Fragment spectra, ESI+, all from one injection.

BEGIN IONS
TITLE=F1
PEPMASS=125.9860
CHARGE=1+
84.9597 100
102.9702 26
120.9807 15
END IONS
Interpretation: Reads as calcium adduct ion (CaC3H4NO2+). (p = 0.65). It comes off at 3.5 min.

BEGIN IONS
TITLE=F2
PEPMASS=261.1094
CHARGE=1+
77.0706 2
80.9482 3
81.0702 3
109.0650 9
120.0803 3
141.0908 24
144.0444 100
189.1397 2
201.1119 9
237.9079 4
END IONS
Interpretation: Small ions: 109.0650 C7H9O+. No formula scored well. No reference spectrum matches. It comes off at 3.5 min.

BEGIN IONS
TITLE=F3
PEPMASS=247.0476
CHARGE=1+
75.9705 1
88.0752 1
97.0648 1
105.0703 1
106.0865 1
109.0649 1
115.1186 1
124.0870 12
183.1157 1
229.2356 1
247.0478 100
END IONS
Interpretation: Composition C13H8N2NaO2+; not identified further. Another ion of the same compound would help confirm this. It comes off at 3.3 min.

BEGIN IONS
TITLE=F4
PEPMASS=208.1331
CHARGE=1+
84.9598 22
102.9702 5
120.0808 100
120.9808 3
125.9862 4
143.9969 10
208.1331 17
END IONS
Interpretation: Best ion formula, uncertain: C12H18NO2+. (p = 0.81). It comes off at 3.4 min.
Assigned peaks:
  m/z 120.0808 C8H10N+ loss of C4H8O2
  m/z 208.1331 C12H18NO2+ precursor

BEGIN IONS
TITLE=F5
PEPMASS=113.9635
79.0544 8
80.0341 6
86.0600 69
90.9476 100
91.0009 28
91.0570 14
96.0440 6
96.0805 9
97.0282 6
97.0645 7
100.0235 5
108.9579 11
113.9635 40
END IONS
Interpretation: No formula scored well. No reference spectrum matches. It comes off at 3.9 min.

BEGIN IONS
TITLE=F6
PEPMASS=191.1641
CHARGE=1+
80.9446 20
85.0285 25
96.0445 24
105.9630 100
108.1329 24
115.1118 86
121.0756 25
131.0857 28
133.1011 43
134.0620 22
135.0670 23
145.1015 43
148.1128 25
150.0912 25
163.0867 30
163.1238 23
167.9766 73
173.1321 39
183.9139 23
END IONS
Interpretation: Small ions: 115.1118 C7H15O+. No formula scored well. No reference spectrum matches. It comes off at 3.3 min.

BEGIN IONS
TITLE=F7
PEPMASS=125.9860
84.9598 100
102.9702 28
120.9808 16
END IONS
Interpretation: Reads as calcium adduct ion (CaC3H4NO2+). (p = 0.65). It comes off at 3.9 min.

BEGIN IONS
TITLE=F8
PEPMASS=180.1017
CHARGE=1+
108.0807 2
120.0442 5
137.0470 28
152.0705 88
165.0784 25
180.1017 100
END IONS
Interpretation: [M+H]+ of C10H13NO2; best candidate, uncertain: ethyl 4-(methylamino)benzoate, CCOC(=O)c1ccc(NC)cc1. (p = 0.54). It comes off at 3.6 min.
Candidates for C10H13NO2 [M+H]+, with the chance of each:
  ethyl 4-(methylamino)benzoate, CCOC(=O)c1ccc(NC)cc1: 0.54
  other: 0.46
Assigned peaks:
  m/z 120.0442 C7H6NO+ loss of C3H8O
  m/z 137.0470 C7H7NO2+•
  m/z 152.0705 C8H10NO2+ loss of C2H4
  m/z 165.0784 C9H11NO2+•
  m/z 180.1017 C10H14NO2+ precursor

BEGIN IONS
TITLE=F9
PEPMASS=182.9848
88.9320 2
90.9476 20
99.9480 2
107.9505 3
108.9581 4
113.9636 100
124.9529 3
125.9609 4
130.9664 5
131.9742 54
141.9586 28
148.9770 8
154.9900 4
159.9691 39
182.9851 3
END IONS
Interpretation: Reads as iron adduct ion (FeC5H7N2O2+). (p = 0.91). It comes off at 3.9 min.

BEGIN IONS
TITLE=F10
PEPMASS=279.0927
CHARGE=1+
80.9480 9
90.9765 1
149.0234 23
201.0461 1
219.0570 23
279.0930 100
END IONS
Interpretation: Composition C18H16OP+; not identified further. It comes off at 3.8 min.

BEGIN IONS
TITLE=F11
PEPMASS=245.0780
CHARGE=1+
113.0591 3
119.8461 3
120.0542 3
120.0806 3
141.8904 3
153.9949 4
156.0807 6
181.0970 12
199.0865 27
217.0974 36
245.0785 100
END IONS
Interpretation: Best ion formula, uncertain: C12H14NaO4+. This scan alone may not settle the call. It comes off at 4.0 min.

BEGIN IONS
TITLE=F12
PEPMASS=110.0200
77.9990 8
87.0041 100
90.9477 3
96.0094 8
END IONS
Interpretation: Reads as magnesium adduct ion (MgC2H4N3O+). This scan alone may not settle the call. (p = 0.90). It comes off at 3.2 min.

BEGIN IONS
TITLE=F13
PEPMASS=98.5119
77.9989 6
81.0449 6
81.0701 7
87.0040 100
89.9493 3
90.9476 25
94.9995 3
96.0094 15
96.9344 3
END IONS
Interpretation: No formula scored well. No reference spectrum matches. It comes off at 4.0 min.

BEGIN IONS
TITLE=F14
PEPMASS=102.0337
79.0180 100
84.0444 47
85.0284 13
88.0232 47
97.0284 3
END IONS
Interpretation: Best ion formula, uncertain: C7H4N+. Another ion of the same compound would help confirm this. Much of the strong signal is not assigned to this ion. It comes off at 4.0 min.

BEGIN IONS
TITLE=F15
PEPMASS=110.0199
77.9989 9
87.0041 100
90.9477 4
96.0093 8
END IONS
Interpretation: Reads as magnesium adduct ion (MgC2H4N3O+). This scan alone may not settle the call. (p = 0.90). It comes off at 3.8 min.

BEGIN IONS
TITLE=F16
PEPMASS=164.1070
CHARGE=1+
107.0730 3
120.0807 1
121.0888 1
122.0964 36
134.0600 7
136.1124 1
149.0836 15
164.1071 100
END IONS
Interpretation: [M+H]+ of C10H13NO, probably 1-[4-(dimethylamino)phenyl]ethanone, CC(=O)c1ccc(N(C)C)cc1. Class: Organooxygen compounds. (p = 0.72). It comes off at 3.2 min.
Candidates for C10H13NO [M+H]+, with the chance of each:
  1-[4-(dimethylamino)phenyl]ethanone, CC(=O)c1ccc(N(C)C)cc1: 0.72
  1-[3-(dimethylamino)phenyl]ethanone, CC(=O)c1cccc(N(C)C)c1: 0.06
  other: 0.22
Assigned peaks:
  m/z 122.0964 C8H12N+ loss of C2H2O
  m/z 134.0600 C8H8NO+ loss of C2H6
  m/z 149.0836 C9H11NO+•
  m/z 164.1071 C10H14NO+ precursor

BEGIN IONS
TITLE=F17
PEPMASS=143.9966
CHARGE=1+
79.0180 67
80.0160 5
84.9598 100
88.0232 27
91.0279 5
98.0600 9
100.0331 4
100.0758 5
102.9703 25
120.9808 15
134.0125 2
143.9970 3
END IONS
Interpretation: Reads as calcium adduct ion (CaC3H6NO3+). (p = 0.58). It comes off at 3.7 min.

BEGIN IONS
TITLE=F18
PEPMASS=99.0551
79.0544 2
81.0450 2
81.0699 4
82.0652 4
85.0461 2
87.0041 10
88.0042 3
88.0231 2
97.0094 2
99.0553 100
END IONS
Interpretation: Likely formula C4H6N2O ([M+H]+, ion C4H7N2O+). It comes off at 3.7 min.

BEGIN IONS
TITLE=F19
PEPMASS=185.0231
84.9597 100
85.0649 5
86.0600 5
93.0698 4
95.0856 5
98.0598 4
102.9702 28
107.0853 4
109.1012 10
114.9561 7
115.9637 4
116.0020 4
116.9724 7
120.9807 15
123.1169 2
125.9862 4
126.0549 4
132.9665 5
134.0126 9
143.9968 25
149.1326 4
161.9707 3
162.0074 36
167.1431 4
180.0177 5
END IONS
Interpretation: Reads as calcium adduct ion (CaC5H9N2O3+). (p = 0.93). It comes off at 3.5 min.

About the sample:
Species: Homo sapiens
Mass spectrometer: Q Exactive
Run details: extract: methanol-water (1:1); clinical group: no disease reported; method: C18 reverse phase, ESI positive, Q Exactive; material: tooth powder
Title: phase2 1000 teeth
